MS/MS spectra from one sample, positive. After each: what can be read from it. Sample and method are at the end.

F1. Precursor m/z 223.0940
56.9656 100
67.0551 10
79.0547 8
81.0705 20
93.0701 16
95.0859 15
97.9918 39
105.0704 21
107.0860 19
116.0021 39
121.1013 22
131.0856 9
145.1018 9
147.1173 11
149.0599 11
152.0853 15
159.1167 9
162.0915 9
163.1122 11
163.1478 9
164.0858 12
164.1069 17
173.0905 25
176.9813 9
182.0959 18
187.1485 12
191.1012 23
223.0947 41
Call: Ion formula probably C10H16NaO4+. This spectrum alone may not be enough to confirm it. Much of the strong signal is not assigned to this ion. Retention 3.5 min.

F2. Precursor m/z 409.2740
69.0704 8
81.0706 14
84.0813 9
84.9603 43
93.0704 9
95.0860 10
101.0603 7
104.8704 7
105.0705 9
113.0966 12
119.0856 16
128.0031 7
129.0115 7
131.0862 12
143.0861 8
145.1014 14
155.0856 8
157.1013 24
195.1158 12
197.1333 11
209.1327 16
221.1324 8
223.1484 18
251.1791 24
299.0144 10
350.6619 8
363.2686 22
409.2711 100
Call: Neutral losses: CH2O2 to 363.2686. Small ions: 157.1013 C12H13+, 155.0856 C12H11+, 145.1014 C11H13+, 143.0861 C11H11+, 131.0862 C10H11+, 119.0856 C9H11+, 113.0966 C7H13O+, 105.0705 C8H9+, 101.0603 C5H9O2+, 95.0860 C7H11+, 93.0704 C7H9+, 84.0813 C5H10N+, 81.0706 C6H9+, 69.0704 C5H9+. Commonly read as 84.0813 (lysine or pipecolate immonium), though other structures fit. Formula: undetermined. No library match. Retention 3.5 min.

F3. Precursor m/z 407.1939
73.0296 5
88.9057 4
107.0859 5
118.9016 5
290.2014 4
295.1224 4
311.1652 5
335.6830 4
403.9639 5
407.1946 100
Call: Composition C22H28N2NaO4+; not identified further. Another ion of the same compound would help confirm this. Retention 3.5 min.

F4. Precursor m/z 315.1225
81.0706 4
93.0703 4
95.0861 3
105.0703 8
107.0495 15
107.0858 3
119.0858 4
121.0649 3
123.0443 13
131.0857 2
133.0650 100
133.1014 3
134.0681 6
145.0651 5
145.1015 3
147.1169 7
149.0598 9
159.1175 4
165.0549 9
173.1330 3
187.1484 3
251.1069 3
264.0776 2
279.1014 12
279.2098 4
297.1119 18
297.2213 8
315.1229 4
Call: Tentatively 6-Hydroxyenterolactone, O=C1OCC(Cc2cccc(O)c2)C1Cc1cc(O)ccc1O or a related isomer (C18H18O5, [M+H]+). Class: Furanoid lignans. Retention 3.6 min.
Fragment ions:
- 81.0706 = C6H9+
- 93.0703 = C7H9+
- 105.0703 = C8H9+
- 107.0495 = C7H7O+
- 123.0443 = C7H7O2+
- 133.0650 = C9H9O+
- 145.0651 = C10H9O+
- 147.1169 = C11H15+
- 149.0598 = C9H9O2+
- 165.0549 = C9H9O3+
- 279.1014 = C18H15O3+ loss of 2 H2O
- 297.1119 = C18H17O4+ loss of H2O
- 315.1229 = precursor
Structure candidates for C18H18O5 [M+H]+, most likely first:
- 5-Hydroxyenterolactone, O=C1OCC(Cc2cccc(O)c2)C1Cc1cc(O)cc(O)c1, p=0.26
- 4'-Hydroxyenterolactone, O=C1OCC(Cc2ccc(O)c(O)c2)C1Cc1cccc(O)c1, p=0.10
- 4-Hydroxyenterolactone, O=C1OCC(Cc2cccc(O)c2)C1Cc1ccc(O)c(O)c1, p=0.08
- 6'-Hydroxyenterolactone, O=C1OCC(Cc2cc(O)ccc2O)C1Cc1cccc(O)c1, p=0.04
- 6-Hydroxyenterolactone, O=C1OCC(Cc2cccc(O)c2)C1Cc1cc(O)ccc1O, p=0.04
- other, p=0.48

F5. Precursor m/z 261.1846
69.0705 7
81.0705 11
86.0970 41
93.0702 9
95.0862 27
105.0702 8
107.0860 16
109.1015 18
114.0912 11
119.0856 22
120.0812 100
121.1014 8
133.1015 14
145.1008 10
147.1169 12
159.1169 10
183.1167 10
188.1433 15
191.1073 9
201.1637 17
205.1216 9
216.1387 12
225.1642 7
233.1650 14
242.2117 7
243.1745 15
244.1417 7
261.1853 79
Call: Neutral losses: H2O to 243.1745, C2H4O2 to 201.1637. Small ions: 159.1169 C12H15+, 147.1169 C11H15+, 133.1015 C10H13+, 121.1014 C9H13+, 119.0856 C9H11+, 109.1015 C8H13+, 107.0860 C8H11+, 105.0702 C8H9+, 95.0862 C7H11+, 93.0702 C7H9+, 86.0970 C5H12N+, 81.0705 C6H9+, 69.0705 C5H9+. Commonly read as 86.0970 (leucine or isoleucine immonium), though other structures fit. Formula: undetermined. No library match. Retention 3.6 min.

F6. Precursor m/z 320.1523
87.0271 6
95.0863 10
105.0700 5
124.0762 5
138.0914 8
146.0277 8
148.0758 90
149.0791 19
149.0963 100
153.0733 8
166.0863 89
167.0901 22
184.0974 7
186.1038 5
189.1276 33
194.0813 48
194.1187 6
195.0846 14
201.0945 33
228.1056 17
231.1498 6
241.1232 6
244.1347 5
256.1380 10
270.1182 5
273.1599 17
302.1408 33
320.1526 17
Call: C14H26NO5S+; most likely C14H25NO5S as [M+H]+. No structure assigned. Class: Carboxylic acids and derivatives. This scan alone may not settle the call. Retention 3.6 min.
Fragment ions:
- 87.0271 = C4H7S+
- 95.0863 = C7H11+
- 105.0700 = C8H9+
- 124.0762 = C7H10NO+
- 138.0914 = C8H12NO+
- 146.0277 = C5H8NO2S+
- 148.0758 = C9H10NO+
- 149.0963 = C10H13O+
- 153.0733 = C9H13S+
- 166.0863 = C9H12NO2+
- 184.0974 = C9H14NO3+
- 189.1276 = C13H17O+
- 194.1187 = C11H16NO2+
- 201.0945 = C10H17O2S+
- 228.1056 = C11H18NO2S+ loss of C3H8O3
- 256.1380 = C13H22NO2S+ loss of CH2O2 + H2O
- 320.1526 = precursor

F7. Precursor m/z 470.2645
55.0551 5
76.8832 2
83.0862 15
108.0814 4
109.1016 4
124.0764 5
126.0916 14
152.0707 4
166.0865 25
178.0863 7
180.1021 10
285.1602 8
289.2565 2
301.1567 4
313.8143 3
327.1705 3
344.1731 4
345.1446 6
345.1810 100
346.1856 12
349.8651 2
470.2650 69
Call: Ion formula probably C26H36N3O5+. Possibly formed in the source. Retention 3.6 min.
Fragment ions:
- 55.0551 = C4H7+
- 83.0862 = C6H11+
- 108.0814 = C7H10N+
- 124.0764 = C7H10NO+
- 126.0916 = C7H12NO+
- 152.0707 = C8H10NO2+
- 166.0865 = C9H12NO2+
- 178.0863 = C10H12NO2+
- 180.1021 = C10H14NO2+
- 285.1602 = C17H21N2O2+
- 345.1446 = C18H21N2O5+
- 345.1810 = C19H25N2O4+
- 470.2650 = precursor

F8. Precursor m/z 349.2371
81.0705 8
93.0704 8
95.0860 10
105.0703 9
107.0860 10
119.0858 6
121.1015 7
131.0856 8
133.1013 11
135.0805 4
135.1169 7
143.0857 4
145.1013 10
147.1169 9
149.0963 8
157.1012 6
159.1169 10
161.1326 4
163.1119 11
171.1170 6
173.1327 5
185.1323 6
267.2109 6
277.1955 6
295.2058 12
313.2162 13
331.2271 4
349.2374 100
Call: Tentatively Alfadolone, CC12CC(=O)C3C(CCC4CC(O)CCC43C)C1CCC2C(=O)CO or a related isomer (C21H32O4, [M+H]+). Retention 3.7 min.
Fragment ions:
- 81.0705 = C6H9+
- 93.0704 = C7H9+
- 95.0860 = C7H11+
- 105.0703 = C8H9+
- 107.0860 = C8H11+
- 119.0858 = C9H11+
- 121.1015 = C9H13+
- 131.0856 = C10H11+
- 133.1013 = C10H13+
- 135.0805 = C9H11O+
- 135.1169 = C10H15+
- 143.0857 = C11H11+
- 145.1013 = C11H13+
- 147.1169 = C11H15+
- 149.0963 = C10H13O+
- 157.1012 = C12H13+
- 159.1169 = C12H15+
- 161.1326 = C12H17+
- 163.1119 = C11H15O+
- 171.1170 = C13H15+
- 173.1327 = C13H17+
- 185.1323 = C14H17+
- 267.2109 = C20H27+ loss of CH6O4
- 277.1955 = C21H25+ loss of H8O4
- 295.2058 = C21H27O+ loss of 3 H2O
- 313.2162 = C21H29O2+ loss of 2 H2O
- 331.2271 = C21H31O3+ loss of H2O
- 349.2374 = precursor
Structure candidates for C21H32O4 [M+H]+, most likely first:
- Alfadolone, CC12CC(=O)C3C(CCC4CC(O)CCC43C)C1CCC2C(=O)CO, p=0.29
- CC(=O)C1(O)CCC2C3CCC4CC(O)CCC4(C)C3C(=O)CC21C, p=0.20
- CC(=O)C1CCC2C3CCC4CC(O)C(O)CC4(C)C3C(=O)CC12C, p=0.07
- other, p=0.44

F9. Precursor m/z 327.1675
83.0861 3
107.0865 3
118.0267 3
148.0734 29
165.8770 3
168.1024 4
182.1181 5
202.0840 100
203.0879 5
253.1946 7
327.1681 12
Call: Ion formula probably C17H24N2NaO3+. Retention 3.7 min.
Fragment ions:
- 148.0734 = C7H11NNaO+
- 182.1181 = C10H16NO2+
- 202.0840 = C10H13NNaO2+
- 327.1681 = precursor

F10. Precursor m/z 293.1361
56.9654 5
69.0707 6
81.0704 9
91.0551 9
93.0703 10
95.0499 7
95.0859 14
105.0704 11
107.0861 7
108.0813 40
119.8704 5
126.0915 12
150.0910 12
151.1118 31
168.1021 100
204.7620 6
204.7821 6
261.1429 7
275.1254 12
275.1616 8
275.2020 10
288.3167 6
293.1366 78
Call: Ion formula probably C14H22NaO5+. This scan alone may not settle the call. Retention 3.7 min.

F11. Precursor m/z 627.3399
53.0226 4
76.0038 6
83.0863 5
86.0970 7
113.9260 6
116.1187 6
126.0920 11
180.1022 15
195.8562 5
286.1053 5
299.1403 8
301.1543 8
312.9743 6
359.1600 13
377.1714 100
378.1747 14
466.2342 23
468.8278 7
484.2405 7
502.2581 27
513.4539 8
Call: Ion formula probably C33H47N4O8+. Retention 3.7 min.
Fragment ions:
- 76.0038 = CH2NO3+
- 83.0863 = C6H11+
- 86.0970 = C5H12N+
- 116.1187 = C5H14N3+
- 126.0920 = C7H12NO+
- 180.1022 = C10H14NO2+
- 299.1403 = C17H19N2O3+
- 359.1600 = C19H23N2O5+
- 377.1714 = C19H25N2O6+
- 466.2342 = C26H32N3O5+
- 502.2581 = C28H38O8+•

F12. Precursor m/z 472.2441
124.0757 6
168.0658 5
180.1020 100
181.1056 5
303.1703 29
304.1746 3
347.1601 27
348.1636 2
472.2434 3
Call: Small ions: 168.0658 C8H10NO3+, 124.0757 C7H10NO+. Tentative formulas, best first: C25H34N3O6+ 0.50. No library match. Retention 3.8 min.

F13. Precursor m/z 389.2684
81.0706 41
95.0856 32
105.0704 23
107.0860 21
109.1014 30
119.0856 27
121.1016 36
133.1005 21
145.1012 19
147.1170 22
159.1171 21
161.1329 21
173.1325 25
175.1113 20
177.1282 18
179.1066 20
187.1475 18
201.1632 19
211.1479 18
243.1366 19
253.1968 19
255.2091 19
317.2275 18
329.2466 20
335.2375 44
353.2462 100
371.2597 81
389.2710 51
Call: Composition C24H37O4+; not identified further. Class: Steroids and steroid derivatives. Retention 3.8 min.
Fragment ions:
- 81.0706 = C6H9+
- 95.0856 = C7H11+
- 105.0704 = C8H9+
- 107.0860 = C8H11+
- 109.1014 = C8H13+
- 119.0856 = C9H11+
- 121.1016 = C9H13+
- 145.1012 = C11H13+
- 147.1170 = C11H15+
- 159.1171 = C12H15+
- 161.1329 = C12H17+
- 173.1325 = C13H17+
- 175.1113 = C12H15O+
- 177.1282 = C12H17O+
- 179.1066 = C11H15O2+
- 211.1479 = C16H19+
- 317.2275 = C24H29+ loss of H8O4
- 335.2375 = C24H31O+ loss of 3 H2O
- 371.2597 = C24H35O3+ loss of H2O
- 389.2710 = precursor

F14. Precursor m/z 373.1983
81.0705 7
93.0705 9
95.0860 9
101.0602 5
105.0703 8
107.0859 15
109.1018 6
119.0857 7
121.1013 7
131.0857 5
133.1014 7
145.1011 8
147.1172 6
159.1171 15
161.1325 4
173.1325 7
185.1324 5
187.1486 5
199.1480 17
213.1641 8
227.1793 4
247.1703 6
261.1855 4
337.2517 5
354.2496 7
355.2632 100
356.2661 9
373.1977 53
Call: C20H30NaO5+; most likely C20H30O5 as [M+Na]+. No structure assigned. Retention 3.8 min.

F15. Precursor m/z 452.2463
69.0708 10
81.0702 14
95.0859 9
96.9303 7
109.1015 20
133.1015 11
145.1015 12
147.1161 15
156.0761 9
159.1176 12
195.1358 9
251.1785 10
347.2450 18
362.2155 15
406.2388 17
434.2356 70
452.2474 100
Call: Small ions: 159.1176 C12H15+, 145.1015 C11H13+, 133.1015 C10H13+, 109.1015 C8H13+, 95.0859 C7H11+, 81.0702 C6H9+. Formula: undetermined. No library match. Retention 3.8 min.

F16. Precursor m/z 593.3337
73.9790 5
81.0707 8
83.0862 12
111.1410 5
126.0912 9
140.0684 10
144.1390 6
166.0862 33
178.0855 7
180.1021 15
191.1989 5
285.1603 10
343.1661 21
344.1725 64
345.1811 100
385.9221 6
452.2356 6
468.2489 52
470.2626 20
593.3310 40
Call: [M+H]+ of C33H44N4O6; best candidate, uncertain: Urobilinogen, CCC1=C(C)C(Cc2[nH]c(Cc3[nH]c(CC4NC(=O)C(C)=C4CC)c(C)c3CCC(=O)O)c(CCC(=O)O)c2C)NC1=O. Class: Tetrapyrroles and derivatives. Retention 3.8 min.
Fragment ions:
- 81.0707 = C6H9+
- 83.0862 = C6H11+
- 126.0912 = C7H12NO+
- 144.1390 = C8H18NO+
- 166.0862 = C9H12NO2+
- 180.1021 = C10H14NO2+
- 285.1603 = C17H21N2O2+
- 343.1661 = C19H23N2O4+
- 345.1811 = C19H25N2O4+
- 468.2489 = C26H34N3O5+
- 593.3310 = precursor
Structure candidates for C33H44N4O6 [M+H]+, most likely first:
- Urobilinogen, CCC1=C(C)C(Cc2[nH]c(Cc3[nH]c(CC4NC(=O)C(C)=C4CC)c(C)c3CCC(=O)O)c(CCC(=O)O)c2C)NC1=O, p=0.52
- other, p=0.48

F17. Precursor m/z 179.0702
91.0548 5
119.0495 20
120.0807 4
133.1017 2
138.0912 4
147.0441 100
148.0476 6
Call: Likely Methyl 4-hydroxycinnamate, COC(=O)C=Cc1ccc(O)cc1 or a close isomer (C10H10O3, [M+H]+). Class: Cinnamic acids and derivatives. Retention 3.8 min.
Fragment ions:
- 91.0548 = C7H7+ loss of C3H4O3
- 119.0495 = C8H7O+ loss of C2H4O2
- 147.0441 = C9H7O2+ loss of CH4O
Structure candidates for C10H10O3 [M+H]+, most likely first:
- Methyl 4-hydroxycinnamate, COC(=O)C=Cc1ccc(O)cc1, p=0.41
- methyl (2E)-3-(3-hydroxyphenyl)acrylate, COC(=O)C=Cc1cccc(O)c1, p=0.04
- other, p=0.55

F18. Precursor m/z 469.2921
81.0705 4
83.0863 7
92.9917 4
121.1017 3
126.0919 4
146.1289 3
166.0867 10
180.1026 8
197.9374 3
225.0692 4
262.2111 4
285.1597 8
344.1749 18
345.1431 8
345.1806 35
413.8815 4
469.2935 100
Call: Composition C27H42NaO5+; not identified further. Another ion of the same compound would help confirm this. Retention 3.9 min.

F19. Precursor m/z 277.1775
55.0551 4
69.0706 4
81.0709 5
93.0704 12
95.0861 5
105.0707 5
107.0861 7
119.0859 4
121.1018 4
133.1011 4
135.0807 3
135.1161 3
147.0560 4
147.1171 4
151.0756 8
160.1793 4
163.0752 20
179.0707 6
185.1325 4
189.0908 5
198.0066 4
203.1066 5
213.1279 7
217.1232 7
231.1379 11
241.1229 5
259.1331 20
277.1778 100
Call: Small ions: 121.1018 C9H13+, 107.0861 C8H11+, 95.0861 C7H11+, 93.0704 C7H9+, 69.0706 C5H9+. Formula: undetermined. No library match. Retention 3.9 min.

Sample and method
Organism or sample type: Rattus norvegicus
MS platform: Q Exactive
Strain: Sprague Dawley
Extract: methanol-water methanol-water (1:1)
Treatment: prebiotic diet (GOS and polydextrose)
Method: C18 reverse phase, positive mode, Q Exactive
Material: feces
Sleep: sleep deprivation
Latitude and longitude as deposited: 42.06 N, 87.67 W
Time: time point 4
Study: ONR Primary - Stool and Plasma
